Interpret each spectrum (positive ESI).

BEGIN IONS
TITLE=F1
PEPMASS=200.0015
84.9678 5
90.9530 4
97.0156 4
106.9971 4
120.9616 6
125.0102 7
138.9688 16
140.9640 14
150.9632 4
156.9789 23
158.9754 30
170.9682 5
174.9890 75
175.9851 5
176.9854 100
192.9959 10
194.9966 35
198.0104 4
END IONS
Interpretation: Likely inorganic or metal-containing ion. Observed at 2.0 min.

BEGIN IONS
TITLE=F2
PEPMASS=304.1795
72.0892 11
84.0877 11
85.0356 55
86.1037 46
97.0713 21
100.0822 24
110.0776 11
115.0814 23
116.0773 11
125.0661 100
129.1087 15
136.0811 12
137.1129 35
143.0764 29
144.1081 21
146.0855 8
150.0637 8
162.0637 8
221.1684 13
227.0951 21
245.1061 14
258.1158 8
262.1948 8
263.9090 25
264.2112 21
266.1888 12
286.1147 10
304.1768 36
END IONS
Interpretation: Ion formula C14H26NO6+; adduct and structure open. Much of the strong signal is not assigned to this ion. Observed at 2.4 min.

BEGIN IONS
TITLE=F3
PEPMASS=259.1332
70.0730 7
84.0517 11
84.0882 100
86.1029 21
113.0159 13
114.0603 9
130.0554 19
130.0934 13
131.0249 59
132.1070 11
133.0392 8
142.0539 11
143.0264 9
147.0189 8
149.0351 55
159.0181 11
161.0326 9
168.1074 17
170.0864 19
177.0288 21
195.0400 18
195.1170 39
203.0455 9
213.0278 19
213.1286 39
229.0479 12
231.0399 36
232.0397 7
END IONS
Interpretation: Losses from the precursor: CH2O2 to 213.1286, CH2O2 + H2O to 195.1170. Observed at 0.5 min.

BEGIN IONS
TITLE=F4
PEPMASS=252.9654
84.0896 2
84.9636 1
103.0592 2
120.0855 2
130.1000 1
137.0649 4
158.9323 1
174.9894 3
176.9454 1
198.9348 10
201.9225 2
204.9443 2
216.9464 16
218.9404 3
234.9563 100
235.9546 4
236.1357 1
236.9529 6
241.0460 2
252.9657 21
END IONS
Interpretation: Likely inorganic or metal-containing ion. Observed at 1.8 min.

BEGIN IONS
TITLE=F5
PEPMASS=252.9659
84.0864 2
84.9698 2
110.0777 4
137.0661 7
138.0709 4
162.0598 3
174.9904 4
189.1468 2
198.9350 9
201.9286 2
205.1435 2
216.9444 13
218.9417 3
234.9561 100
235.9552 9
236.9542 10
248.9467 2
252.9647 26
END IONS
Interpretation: Likely inorganic or metal-containing ion. Observed at 2.3 min.

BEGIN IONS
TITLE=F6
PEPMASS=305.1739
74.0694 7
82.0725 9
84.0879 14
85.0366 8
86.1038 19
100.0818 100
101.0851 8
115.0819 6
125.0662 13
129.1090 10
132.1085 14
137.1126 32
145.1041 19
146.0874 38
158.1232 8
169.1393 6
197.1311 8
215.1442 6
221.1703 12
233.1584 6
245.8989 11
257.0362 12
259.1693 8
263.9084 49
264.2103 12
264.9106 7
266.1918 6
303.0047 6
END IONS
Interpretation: Tentative composition C13H25N2O6+. This scan alone may not settle the call. Much of the strong signal is not assigned to this ion. Observed at 2.2 min.

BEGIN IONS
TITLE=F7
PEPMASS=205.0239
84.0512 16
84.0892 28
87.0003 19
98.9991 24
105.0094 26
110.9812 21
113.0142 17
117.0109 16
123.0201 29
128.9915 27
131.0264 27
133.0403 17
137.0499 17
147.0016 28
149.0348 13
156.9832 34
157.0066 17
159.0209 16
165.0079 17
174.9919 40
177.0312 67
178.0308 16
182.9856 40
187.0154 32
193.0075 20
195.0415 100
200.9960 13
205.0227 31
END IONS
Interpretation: Likely iron adduct ion: FeC6H15NOS+. Observed at 0.4 min.

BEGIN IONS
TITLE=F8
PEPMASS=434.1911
72.0898 4
112.1175 5
120.0857 4 C5H14NS+
127.0930 21
129.1453 5
151.0920 4 C5H15N2OS+
159.0647 11
169.1020 48 C13H13+
183.1176 3 C14H15+
201.0737 32 C13H13S+
202.0744 3
235.0611 6
240.1741 8
257.2007 10
266.1030 5
267.1866 4 C10H27N4O2S+ (C7H5NO2S lost)
272.1455 9 C12H22N3O2S+ (C5H10N2O2S lost)
289.1730 7 C12H25N4O2S+ (C5H7NO2S lost)
304.1203 5
306.1320 7 C12H24N3O2S2+ (C5H8N2O2 lost)
323.1604 22 C12H27N4O2S2+ (C5H5NO2 lost)
347.1576 5
374.1720 10 C15H28N5O2S2+ (C2H4O2 lost)
375.1561 4 C15H27N4O3S2+ (C2H5NO lost)
392.1822 18 C15H30N5O3S2+ (C2H2O lost)
416.1833 9 C17H30N5O3S2+ (H2O lost)
417.1656 4 C17H29N4O4S2+ (NH3 lost)
434.1914 100 C17H32N5O4S2+ precursor
END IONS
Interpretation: Ion C17H32N5O4S2+, likely [M+H]+ of C17H31N5O4S2; structure open. This scan alone may not settle the call. Observed at 0.8 min.

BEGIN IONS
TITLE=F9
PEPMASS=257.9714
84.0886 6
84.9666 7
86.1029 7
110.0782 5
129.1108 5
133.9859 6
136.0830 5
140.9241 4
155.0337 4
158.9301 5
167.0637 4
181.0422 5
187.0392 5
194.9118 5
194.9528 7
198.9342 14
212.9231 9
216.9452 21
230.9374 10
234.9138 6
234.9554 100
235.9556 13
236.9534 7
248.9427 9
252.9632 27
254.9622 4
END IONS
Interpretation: Likely inorganic or metal-containing ion. Observed at 1.7 min.

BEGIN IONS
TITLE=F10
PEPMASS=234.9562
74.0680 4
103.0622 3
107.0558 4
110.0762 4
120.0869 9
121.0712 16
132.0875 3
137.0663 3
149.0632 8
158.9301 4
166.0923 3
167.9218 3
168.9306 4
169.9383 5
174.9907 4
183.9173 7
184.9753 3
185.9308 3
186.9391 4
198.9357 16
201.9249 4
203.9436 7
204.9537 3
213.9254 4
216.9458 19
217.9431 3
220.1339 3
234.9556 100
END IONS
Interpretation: Likely inorganic or metal-containing ion. Observed at 2.0 min.

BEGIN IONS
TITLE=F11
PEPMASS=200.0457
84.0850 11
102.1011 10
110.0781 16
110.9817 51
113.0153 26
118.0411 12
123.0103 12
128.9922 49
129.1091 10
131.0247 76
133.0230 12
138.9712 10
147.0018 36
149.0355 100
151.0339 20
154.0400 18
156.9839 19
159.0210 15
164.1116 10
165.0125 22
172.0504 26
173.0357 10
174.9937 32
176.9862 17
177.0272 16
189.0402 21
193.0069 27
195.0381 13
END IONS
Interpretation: Losses from the precursor: CO to 172.0504, CH2O2 to 154.0400. Observed at 0.5 min.

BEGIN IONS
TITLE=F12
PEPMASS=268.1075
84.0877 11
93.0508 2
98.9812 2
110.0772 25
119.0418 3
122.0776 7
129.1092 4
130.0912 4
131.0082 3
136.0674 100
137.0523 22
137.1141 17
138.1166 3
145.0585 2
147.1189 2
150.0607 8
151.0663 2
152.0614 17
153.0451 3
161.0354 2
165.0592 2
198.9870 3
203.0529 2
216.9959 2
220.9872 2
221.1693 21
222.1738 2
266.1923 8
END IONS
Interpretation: Tentative composition C10H14N5O4+. This scan alone may not settle the call. Much of the strong signal is not assigned to this ion. Observed at 0.6 min.

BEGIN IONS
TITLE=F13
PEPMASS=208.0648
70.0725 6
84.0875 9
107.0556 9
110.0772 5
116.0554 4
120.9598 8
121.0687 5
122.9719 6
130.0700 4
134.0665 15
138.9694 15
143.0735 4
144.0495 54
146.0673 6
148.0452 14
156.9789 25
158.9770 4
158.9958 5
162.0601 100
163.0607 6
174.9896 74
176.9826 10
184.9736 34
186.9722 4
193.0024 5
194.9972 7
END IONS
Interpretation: Likely calcium adduct ion: CaC7H15NO2Na+. Observed at 1.5 min.

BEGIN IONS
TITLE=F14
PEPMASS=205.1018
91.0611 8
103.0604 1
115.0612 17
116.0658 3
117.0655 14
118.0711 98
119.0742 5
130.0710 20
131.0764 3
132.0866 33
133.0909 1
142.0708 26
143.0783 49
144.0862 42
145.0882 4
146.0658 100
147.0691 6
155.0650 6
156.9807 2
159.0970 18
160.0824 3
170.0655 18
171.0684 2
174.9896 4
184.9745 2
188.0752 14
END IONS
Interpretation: Losses from the precursor: NH3 to 188.0752, H2O + NH3 to 170.0655, CH2O2 to 159.0970, C2H5NO2 to 130.0710. Fragments with one fitting formula: 117.0655 C4H9N2O2+. Observed at 1.6 min.

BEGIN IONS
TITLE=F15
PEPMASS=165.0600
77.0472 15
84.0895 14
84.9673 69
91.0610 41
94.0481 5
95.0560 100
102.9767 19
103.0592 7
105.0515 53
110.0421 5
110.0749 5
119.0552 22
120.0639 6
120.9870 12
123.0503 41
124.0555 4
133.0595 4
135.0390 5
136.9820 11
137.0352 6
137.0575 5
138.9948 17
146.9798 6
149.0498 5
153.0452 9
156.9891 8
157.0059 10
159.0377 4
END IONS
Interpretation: Losses from the precursor: C2H2O to 123.0503, CH2O2 to 119.0552. Observed at 0.5 min.

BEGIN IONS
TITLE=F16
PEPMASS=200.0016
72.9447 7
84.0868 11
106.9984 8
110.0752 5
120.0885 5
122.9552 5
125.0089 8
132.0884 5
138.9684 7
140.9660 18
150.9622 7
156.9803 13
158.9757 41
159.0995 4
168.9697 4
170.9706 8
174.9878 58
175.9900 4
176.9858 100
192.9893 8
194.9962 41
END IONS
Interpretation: Likely inorganic or metal-containing ion. Observed at 1.4 min.

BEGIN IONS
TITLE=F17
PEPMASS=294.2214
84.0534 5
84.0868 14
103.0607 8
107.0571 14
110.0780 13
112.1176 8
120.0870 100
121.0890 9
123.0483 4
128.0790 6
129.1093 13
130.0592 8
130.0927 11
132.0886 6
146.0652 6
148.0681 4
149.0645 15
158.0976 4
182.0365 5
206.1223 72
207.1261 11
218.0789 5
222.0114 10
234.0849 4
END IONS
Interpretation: Tentative composition C16H28N3O2+. This scan alone may not settle the call. Much of the strong signal is not assigned to this ion. Observed at 1.1 min.

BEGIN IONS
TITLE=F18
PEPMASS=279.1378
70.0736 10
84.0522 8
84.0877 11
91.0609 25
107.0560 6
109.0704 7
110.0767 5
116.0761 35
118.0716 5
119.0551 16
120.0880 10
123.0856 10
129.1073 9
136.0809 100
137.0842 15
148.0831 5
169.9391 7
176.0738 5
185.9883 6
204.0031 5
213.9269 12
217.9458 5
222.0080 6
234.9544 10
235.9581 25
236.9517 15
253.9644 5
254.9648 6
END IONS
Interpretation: Tentative composition C14H19N2O4+. This scan alone may not settle the call. Much of the strong signal is not assigned to this ion. Observed at 1.5 min.

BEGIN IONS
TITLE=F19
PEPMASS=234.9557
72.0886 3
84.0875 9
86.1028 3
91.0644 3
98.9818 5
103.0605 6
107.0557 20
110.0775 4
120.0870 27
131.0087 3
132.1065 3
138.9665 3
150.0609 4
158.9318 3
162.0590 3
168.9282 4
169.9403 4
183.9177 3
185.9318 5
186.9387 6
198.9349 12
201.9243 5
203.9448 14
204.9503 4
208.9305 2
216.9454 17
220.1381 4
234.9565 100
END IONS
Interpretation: Likely inorganic or metal-containing ion. This scan alone may not settle the call. Observed at 1.3 min.

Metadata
Source: Mus musculus
Mass spectrometer: impact
Study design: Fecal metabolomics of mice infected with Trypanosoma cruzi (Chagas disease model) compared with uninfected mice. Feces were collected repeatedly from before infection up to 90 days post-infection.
Method: LC-MS C18 positive ESI, maXis Impact
Time: day 24 post-infection
Latitude and longitude as deposited: 32.84 N, 117.26 W
Health: Chagas disease (infected)
Material: feces
Treatment: Trypanosoma cruzi infection (CL+Luc)
Infection phase: post
Extract: 50% methanol
Accession: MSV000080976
